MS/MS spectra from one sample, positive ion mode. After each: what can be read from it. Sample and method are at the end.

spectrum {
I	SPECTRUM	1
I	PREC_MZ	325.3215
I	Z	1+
325.3219 112 precursor,
297.2986 96,
296.2951 1000 C19H38NO+ (CH3N lost),
280.1448 25,
169.0860 21,
123.0806 32,
121.1012 20,
109.1011 14
}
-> Ion formula probably C20H41N2O+. Elutes at 6.8 min.

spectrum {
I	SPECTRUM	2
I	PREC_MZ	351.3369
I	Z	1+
351.3373 157 precursor,
323.3142 146,
322.3107 1000 C21H40NO+ (CH3N lost),
311.1471 16,
311.1113 16,
310.1345 11,
293.1358 14,
237.1093 11,
123.0804 31,
123.0415 23,
121.1012 13,
113.0598 20,
111.0804 13,
109.1014 19
}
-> A weak lead: FA 19:2 amide of 1,3-diaminopropane, C22H42N2O, [M+H]+. Elutes at 6.9 min.

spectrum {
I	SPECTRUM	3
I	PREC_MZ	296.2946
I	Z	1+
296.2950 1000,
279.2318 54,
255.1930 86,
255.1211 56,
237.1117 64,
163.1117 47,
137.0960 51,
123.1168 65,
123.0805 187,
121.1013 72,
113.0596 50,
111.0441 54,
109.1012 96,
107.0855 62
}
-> Ion formula probably C19H38NO+. Elutes at 6.9 min.

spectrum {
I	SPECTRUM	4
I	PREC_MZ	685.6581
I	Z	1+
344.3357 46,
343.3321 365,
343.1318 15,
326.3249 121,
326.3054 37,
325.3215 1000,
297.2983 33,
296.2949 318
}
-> Tentative formulas, best first: C45H85N2O2+ 0.32. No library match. Elutes at 6.8 min.

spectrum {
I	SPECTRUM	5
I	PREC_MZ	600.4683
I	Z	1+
416.2558 19,
415.2545 111 C18H39O10+,
371.2273 22,
283.1753 36,
221.1390 46 C10H21O5+,
177.1124 266 C8H17O4+,
175.0966 33,
134.0895 49,
133.0860 1000 C6H13O3+,
131.0704 39,
123.0805 33,
123.0417 25,
117.0910 22,
113.0598 18
}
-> [M+NH4]+ of C30H62O10; probably Polidocanol, CCCCCCCCCCCCOCCOCCOCCOCCOCCOCCOCCOCCOCCO or a near isomer. Class: Organooxygen compounds. Elutes at 7.8 min.
Possible structures for C30H62O10 [M+NH4]+ (probability): Polidocanol, CCCCCCCCCCCCOCCOCCOCCOCCOCCOCCOCCOCCOCCO: 0.76; other: 0.24

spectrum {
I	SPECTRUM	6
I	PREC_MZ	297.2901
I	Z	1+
297.2902 128 precursor,
269.2671 97,
268.2636 1000 C17H34NO+ (CH3N lost),
123.0803 13
}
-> Ion formula probably C18H37N2O+. Elutes at 6.1 min.

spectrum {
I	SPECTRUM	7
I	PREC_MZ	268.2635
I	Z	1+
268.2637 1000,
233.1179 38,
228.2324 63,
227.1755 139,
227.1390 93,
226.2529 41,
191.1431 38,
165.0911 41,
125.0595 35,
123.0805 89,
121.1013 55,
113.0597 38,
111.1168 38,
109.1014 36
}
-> Precursor loses C2H2O to 226.2529. By mass alone: 111.1168 C8H15+, 109.1014 C8H13+. No formula scored well. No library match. Elutes at 6.1 min.

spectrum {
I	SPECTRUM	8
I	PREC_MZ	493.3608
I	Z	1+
493.3615 1000 precursor,
476.3536 36,
475.3508 234 C26H48N2NaO4+ (H2O lost),
421.3398 14 C23H46N2NaO3+ (C3H4O2 lost),
391.3286 15 C22H44N2NaO2+,
365.3142 76 C20H42N2NaO2+,
169.0859 11 C9H13O3+,
141.0907 12 C8H13O2+,
123.0803 32 C8H11O+,
121.1013 17 C9H13+,
113.0597 19 C6H9O2+,
111.0804 21 C7H11O+,
109.0648 21 C7H9O+,
101.0597 21 C5H9O2+
}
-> Ion C26H50N2NaO5+, likely [M+Na]+ of C26H50N2O5; structure open. This ion alone may not settle the call. Elutes at 7.0 min.

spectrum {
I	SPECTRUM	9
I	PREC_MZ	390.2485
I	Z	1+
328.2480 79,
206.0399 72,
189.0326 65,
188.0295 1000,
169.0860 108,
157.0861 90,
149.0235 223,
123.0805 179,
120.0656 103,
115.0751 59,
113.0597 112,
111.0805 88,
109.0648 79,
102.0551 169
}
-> Ion formula probably C19H36NO7+. This scan alone may not settle the call. Elutes at 6.5 min.

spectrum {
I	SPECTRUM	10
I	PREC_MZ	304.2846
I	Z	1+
304.2848 1000 precursor,
286.2742 14 C17H36NO2+ (H2O lost),
257.2670 10,
256.2636 143 C16H34NO+ (CH4O2 lost),
164.9202 5,
122.0812 40 C4H12NO3+,
118.0863 9 C5H12NO2+
}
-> Tentatively N,N-bis(2-hydroxyethyl)tridecan-1-amine oxide, CCCCCCCCCCCCC[N+]([O-])(CCO)CCO or a related isomer (C17H37NO3, [M+H]+). Class: Organonitrogen compounds. Elutes at 6.1 min.
Possible structures for C17H37NO3 [M+H]+ (probability): N,N-bis(2-hydroxyethyl)tridecan-1-amine oxide, CCCCCCCCCCCCC[N+]([O-])(CCO)CCO: 0.69; other: 0.31

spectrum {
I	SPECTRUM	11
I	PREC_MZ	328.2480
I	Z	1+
328.2484 337 precursor,
311.3055 68,
310.2378 202 C18H32NO3+ (H2O lost),
282.2794 93,
209.1900 57 C14H25O+,
191.1796 83 C14H23+,
144.0656 35,
135.1168 75 C10H15+,
123.0805 39,
121.1012 86 C9H13+,
120.0656 1000,
111.1168 26,
109.1013 56 C8H13+,
102.0550 705 C4H8NO2+
}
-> A weak lead: FA 14:1 amide of threonine, C18H33NO4, [M+H]+. Elutes at 6.5 min.

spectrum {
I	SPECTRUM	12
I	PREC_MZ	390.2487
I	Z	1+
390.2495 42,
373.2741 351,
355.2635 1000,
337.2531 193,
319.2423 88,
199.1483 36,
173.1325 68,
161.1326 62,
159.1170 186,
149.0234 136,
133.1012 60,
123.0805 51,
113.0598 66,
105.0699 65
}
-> Ion formula probably C19H36NO7+. This scan alone may not settle the call. Some main peaks are unassigned, so the spectrum may be mixed. Elutes at 6.1 min.

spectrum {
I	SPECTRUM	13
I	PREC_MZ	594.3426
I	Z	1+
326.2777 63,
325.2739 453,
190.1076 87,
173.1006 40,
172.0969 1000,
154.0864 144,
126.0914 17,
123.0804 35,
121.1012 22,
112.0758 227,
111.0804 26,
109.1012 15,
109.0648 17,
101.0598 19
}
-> By mass alone: 172.0969 C8H14NO3+, 154.0864 C8H12NO2+, 112.0758 C6H10NO+. No formula scored well. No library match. Elutes at 7.3 min.

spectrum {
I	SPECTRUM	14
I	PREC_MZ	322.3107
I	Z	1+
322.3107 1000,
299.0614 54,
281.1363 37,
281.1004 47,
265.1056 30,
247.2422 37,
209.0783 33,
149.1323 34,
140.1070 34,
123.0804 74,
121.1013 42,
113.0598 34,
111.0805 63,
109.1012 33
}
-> Ion C21H40NO+, likely [M+H]+ of C21H39NO; structure open. Elutes at 7.0 min.

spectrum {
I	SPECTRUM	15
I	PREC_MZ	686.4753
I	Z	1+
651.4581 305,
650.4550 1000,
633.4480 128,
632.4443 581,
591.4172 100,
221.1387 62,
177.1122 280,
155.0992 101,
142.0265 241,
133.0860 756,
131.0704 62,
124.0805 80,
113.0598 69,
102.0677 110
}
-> Precursor loses 2 H2O to 650.4550, 3 H2O to 632.4443. By mass alone: 133.0860 C6H13O3+, 131.0704 C6H11O3+, 113.0598 C6H9O2+. Tentative formulas, best first: C35H70NNaO8P+ 0.16. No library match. Elutes at 7.6 min.

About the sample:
Sample origin: Paraburkholderia sp. GV068
Acquired on: Q Exactive
Sample metadata: medium: R2A; extract: methanol-water (1:1); material: culture supernatant; method: C18 reverse phase, positive mode, Q Exactive; strain: Paraburkholderia sp. GV068
Study: Populus trees 153 microbial isolates
Keywords: Populus tree, Plant-microbiome
